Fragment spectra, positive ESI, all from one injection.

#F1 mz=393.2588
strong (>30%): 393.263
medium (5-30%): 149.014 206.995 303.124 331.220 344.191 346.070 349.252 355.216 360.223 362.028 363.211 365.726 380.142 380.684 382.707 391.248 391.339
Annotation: Best ion formula, uncertain: C21H38NaO5+. This scan alone may not settle the call. Much of the strong signal is not assigned to this ion. Observed at 421 s.

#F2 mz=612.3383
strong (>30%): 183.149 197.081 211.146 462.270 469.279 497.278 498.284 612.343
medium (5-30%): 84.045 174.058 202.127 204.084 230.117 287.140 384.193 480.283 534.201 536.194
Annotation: C32H46N5O7+; most likely C32H45N5O7 as [M+H]+. No structure assigned. This scan alone may not settle the call. Observed at 272 s.
Annotated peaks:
- 612.343 precursor
- 497.278 C27H37N4O5+
- 384.193 C21H26N3O4+
- 230.117 C14H16NO2+
- 211.146 C16H19+
- 183.149 C10H19N2O+
- 84.045 C4H6NO+

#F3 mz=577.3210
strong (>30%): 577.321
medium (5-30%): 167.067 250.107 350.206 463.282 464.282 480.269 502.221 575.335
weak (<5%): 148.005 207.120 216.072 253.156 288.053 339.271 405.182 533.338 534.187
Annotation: C27H46N4NaO8+; most likely C27H46N4O8 as [M+Na]+. No structure assigned. This ion alone may not settle the call. Observed at 275 s.

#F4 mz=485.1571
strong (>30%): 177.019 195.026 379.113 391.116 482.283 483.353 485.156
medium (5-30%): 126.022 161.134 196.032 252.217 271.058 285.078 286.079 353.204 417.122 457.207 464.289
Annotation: The ion is C29H25O7+. This scan alone may not settle the call. Observed at 407 s.

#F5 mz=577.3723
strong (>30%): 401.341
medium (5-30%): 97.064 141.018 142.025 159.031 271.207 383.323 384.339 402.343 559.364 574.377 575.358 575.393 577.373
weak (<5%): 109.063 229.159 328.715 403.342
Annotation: Best ion formula, uncertain: C33H53O8+. Observed at 455 s.
Annotated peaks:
- 577.373 precursor
- 559.364 C33H51O7+
- 403.342 C23H47O5+
- 401.341 C27H45O2+
- 271.207 C19H27O+
- 229.159 C16H21O+
- 141.018 C6H5O4+
- 109.063 C7H9O+
- 97.064 C6H9O+

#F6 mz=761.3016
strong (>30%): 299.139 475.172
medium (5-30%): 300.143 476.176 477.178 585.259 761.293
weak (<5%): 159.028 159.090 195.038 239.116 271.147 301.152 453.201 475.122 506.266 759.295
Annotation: [M+H]+ of C39H44N4O12; a weak lead is Bilirubin glucuronide, C=CC1=C(C)C(=Cc2[nH]c(Cc3[nH]c(C=C4NC(=O)C(C)=C4C=C)c(C)c3CCC(=O)O)c(CCC(=O)OC3OC(C(=O)O)C(O)C(O)C3O)c2C)NC1=O or something close to it. Observed at 361 s.
Annotated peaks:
- 761.293 precursor
- 299.139 C17H19N2O3+
Possible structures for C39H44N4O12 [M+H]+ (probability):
- Bilirubin glucuronide, C=CC1=C(C)C(=Cc2[nH]c(Cc3[nH]c(C=C4NC(=O)C(C)=C4C=C)c(C)c3CCC(=O)O)c(CCC(=O)OC3OC(C(=O)O)C(O)C(O)C3O)c2C)NC1=O 0.23
- mono(glucosyluronic acid)bilirubin, C=CC1=C(C)C(=Cc2[nH]c(Cc3[nH]c(C=C4NC(=O)C(C)=C4C=C)c(C)c3CCC(=O)OC3OC(C(=O)O)C(O)C(O)C3O)c(CCC(=O)O)c2C)NC1=O 0.21
- C=CC1=C(C)C(=Cc2[nH]c(Cc3[nH]c(C=C4NC(=O)C(C)=C4C=C)c(C)c3CCC(=O)O)c(CCC(=O)OC3C(O)C(O)OC(C(=O)O)C3O)c2C)NC1=O 0.03
- C=CC1=C(C)C(=Cc2[nH]c(Cc3[nH]c(C=C4NC(=O)C(C)=C4C=C)c(C)c3CCC(=O)O)c(CCC(=O)OC3C(O)OC(C(=O)O)C(O)C3O)c2C)NC1=O 0.03
- none of these 0.50

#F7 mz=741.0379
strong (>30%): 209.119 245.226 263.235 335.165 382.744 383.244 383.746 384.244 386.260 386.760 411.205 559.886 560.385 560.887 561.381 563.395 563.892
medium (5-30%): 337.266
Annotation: Unassigned. Observed at 547 s.

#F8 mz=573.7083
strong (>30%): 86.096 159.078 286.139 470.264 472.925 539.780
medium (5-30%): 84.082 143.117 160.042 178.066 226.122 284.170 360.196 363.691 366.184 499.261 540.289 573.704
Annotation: Small ions: 86.096 C5H12N+, 84.082 C5H10N+. Observed at 252 s.

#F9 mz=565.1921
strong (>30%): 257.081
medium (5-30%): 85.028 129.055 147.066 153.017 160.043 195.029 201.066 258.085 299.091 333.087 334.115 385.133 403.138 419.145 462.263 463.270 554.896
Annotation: C27H33O13+; most likely C27H32O13 as [M+H]+. No structure assigned. Observed at 229 s.
Annotated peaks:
- 419.145 C25H23O6+
- 403.138 C21H23O8+
- 385.133 C14H25O12+
- 299.091 C17H15O5+
- 257.081 C15H13O4+
- 195.029 C9H7O5+
- 153.017 C7H5O4+
- 147.066 C6H11O4+
- 129.055 C6H9O3+
- 85.028 C4H5O2+
Possible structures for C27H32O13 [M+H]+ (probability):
- Pinocembrin 7-rhamnosylglucoside, CC1OC(OC2C(Oc3cc(O)c4c(c3)OC(c3ccccc3)CC4=O)OC(CO)C(O)C2O)C(O)C(O)C1O 0.20
- CC1OC(OCC2OC(Oc3cc(O)c4c(c3)OC(c3ccccc3)CC4=O)C(O)C(O)C2O)C(O)C(O)C1O 0.19
- CC1OC(OC2C(O)C(CO)OC(Oc3cc(O)c4c(c3)OC(c3ccccc3)CC4=O)C2O)C(O)C(O)C1O 0.07
- none of these 0.54

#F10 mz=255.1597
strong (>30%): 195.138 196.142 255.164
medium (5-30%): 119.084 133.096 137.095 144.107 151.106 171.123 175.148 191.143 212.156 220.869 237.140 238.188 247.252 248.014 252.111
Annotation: Losses from the precursor: C2H4O2 to 195.138, CH2O2 + H2O to 191.143. Observed at 312 s.

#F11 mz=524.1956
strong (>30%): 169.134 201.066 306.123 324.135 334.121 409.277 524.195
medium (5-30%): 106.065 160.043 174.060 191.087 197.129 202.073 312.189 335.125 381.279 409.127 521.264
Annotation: Small ions: 106.065 C7H8N+. Formula candidates: C27H31N3O6P+ (83% of fragment height). Observed at 229 s.

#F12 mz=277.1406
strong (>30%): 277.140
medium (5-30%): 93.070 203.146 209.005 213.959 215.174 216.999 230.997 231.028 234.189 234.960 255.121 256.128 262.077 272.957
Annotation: Best ion formula, uncertain: C14H22NaO4+. This ion alone may not settle the call. Observed at 313 s.

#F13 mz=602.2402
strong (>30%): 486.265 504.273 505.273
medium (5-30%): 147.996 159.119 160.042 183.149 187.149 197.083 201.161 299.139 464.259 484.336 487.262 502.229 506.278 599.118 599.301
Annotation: C26H45NNaO9S2+; most likely C26H45NO9S2 as [M+Na]+. No structure assigned. This scan alone may not settle the call. Observed at 266 s.
Annotated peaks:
- 505.273 C26H42NaO8+
- 504.273 C26H43NNaO5S+
- 187.149 C14H19+
- 160.042 C6H10NO2S+
- 159.119 C9H19S+
Possible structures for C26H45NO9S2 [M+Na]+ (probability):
- Taurochenodeoxycholic acid 3-sulfate, CC(CCC(=O)NCCS(=O)(=O)O)C1CCC2C3C(O)CC4CC(OS(=O)(=O)O)CCC4(C)C3CCC12C 0.08
- Taurochenodeoxycholic acid 7-sulfate, CC(CCC(=O)NCCS(=O)(=O)O)C1CCC2C3C(OS(=O)(=O)O)CC4CC(O)CCC4(C)C3CCC12C 0.07
- taurodeoxycholic acid 3-sulfate, CC(CCC(=O)NCCS(=O)(=O)O)C1CCC2C3CCC4CC(OS(=O)(=O)O)CCC4(C)C3CC(O)C12C 0.03
- none of these 0.82

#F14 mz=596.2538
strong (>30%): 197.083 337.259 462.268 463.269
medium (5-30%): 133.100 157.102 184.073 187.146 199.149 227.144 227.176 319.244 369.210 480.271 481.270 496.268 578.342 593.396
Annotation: Best ion formula, uncertain: C26H46NO10S2+. Observed at 456 s.
Annotated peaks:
- 197.083 C7H17O4S+
- 187.146 C14H19+
- 157.102 C12H13+
- 133.100 C10H13+
Possible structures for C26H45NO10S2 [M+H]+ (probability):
- 3-Sulfocholyltaurine, CC(CCC(=O)NCCS(=O)(=O)O)C1CCC2C3C(O)CC4CC(OS(=O)(=O)O)CCC4(C)C3CC(O)C12C 0.20
- CC(CCC(=O)NCCS(=O)(=O)O)C1CCC2C3C(OS(=O)(=O)O)CC4CC(O)CCC4(C)C3CC(O)C12C 0.07
- CC(CCC(=O)NCCS(=O)(=O)O)C1CCC2C3C(OS(=O)(=O)O)C(O)C4CC(O)CCC4(C)C3CCC12C 0.05
- none of these 0.68

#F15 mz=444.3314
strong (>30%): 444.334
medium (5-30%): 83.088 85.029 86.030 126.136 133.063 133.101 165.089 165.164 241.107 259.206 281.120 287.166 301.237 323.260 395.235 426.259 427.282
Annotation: Small ions: 165.164 C12H21+, 133.101 C10H13+, 85.029 C4H5O2+. Observed at 356 s.

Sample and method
Organism: Mus musculus
Instrument: maXis
Preparation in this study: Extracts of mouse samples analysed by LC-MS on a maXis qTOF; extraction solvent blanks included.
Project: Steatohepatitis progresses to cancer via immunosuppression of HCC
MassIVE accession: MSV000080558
